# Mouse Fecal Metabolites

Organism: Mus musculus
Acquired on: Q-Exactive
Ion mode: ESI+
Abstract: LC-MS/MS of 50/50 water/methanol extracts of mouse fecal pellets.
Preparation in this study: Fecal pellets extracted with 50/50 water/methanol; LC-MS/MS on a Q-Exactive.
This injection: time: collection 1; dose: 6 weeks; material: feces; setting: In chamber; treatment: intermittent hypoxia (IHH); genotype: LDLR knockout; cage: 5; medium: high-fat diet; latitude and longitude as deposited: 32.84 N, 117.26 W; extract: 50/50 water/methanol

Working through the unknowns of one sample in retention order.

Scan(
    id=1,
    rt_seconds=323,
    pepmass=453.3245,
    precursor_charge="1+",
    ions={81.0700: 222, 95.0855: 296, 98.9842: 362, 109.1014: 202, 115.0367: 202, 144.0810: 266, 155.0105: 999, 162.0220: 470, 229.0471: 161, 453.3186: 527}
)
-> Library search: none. No formula scored well. Small ions: 144.0810 C10H10N+, 109.1014 C8H13+, 95.0855 C7H11+, 81.0700 C6H9+.

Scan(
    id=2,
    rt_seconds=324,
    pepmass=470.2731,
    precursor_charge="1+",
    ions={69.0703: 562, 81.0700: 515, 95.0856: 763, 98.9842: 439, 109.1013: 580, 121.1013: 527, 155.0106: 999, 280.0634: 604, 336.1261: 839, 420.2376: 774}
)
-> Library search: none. No formula scored well. Small ions: 109.1013 C8H13+, 95.0856 C7H11+, 81.0700 C6H9+, 69.0703 C5H9+.

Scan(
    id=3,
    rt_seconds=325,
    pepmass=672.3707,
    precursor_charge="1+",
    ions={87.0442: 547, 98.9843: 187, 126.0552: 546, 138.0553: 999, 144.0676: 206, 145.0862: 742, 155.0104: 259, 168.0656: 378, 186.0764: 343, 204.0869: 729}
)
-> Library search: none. No formula scored well. Small ions: 87.0442 C4H7O2+.

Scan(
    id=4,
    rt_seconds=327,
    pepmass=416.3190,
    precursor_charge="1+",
    ions={81.0700: (268, "C6H9+"), 95.0856: (291, "C7H11+"), 105.0700: (999, "C8H9+"), 109.1013: (263, "C8H13+"), 119.0857: (229, "C9H11+"), 121.0649: (225, "C8H9O+"), 121.1013: 236, 135.1171: (240, "C10H15+"), 161.1325: (215, "C12H17+"), 357.2787: (422, "C24H37O2+ (C2H5NO lost)")}
)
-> Tentative composition C26H42NO3+. Confidence 0.84.

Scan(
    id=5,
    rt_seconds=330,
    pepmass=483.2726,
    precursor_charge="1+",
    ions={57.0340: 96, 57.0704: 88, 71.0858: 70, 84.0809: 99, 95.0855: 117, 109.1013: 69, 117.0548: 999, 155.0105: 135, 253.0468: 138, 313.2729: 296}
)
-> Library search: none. No formula scored well. Small ions: 117.0548 C5H9O3+, 109.1013 C8H13+, 95.0855 C7H11+, 84.0809 C5H10N+, 71.0858 C5H11+, 57.0704 C4H9+, 57.0340 C3H5O+.

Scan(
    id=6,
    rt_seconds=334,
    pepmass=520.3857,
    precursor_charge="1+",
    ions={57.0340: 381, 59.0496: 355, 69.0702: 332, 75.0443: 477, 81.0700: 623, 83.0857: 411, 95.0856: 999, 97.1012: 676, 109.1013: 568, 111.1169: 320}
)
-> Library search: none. Tentative formulas, best first: C27H54NO8+ (93% of fragment height). Small ions: 111.1169 C8H15+, 109.1013 C8H13+, 97.1012 C7H13+, 95.0856 C7H11+, 83.0857 C6H11+, 81.0700 C6H9+, 75.0443 C3H7O2+, 69.0702 C5H9+, 59.0496 C3H7O+, 57.0340 C3H5O+.

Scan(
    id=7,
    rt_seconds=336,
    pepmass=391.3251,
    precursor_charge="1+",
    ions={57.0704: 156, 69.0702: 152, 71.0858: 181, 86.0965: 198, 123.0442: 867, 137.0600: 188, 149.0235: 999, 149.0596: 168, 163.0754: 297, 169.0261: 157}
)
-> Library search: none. No formula scored well. Small ions: 86.0965 C5H12N+, 71.0858 C5H11+, 69.0702 C5H9+, 57.0704 C4H9+.

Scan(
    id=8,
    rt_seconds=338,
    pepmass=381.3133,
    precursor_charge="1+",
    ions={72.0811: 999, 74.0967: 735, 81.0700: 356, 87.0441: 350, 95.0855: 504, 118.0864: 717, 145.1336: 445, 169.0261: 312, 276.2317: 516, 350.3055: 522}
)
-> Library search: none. Tentative formulas, best first: C22H41N2O3+ (92% of fragment height). The first would be C22H40N2O3 as [M+H]+. If C22H41N2O3+: fragment formulas: 276.2317 C18H30NO+, 145.1336 C7H17N2O+, 118.0864 C5H12NO2+, 95.0855 C7H11+, 87.0441 C4H7O2+, 81.0700 C6H9+, 74.0967 C4H12N+, 72.0811 C4H10N+.
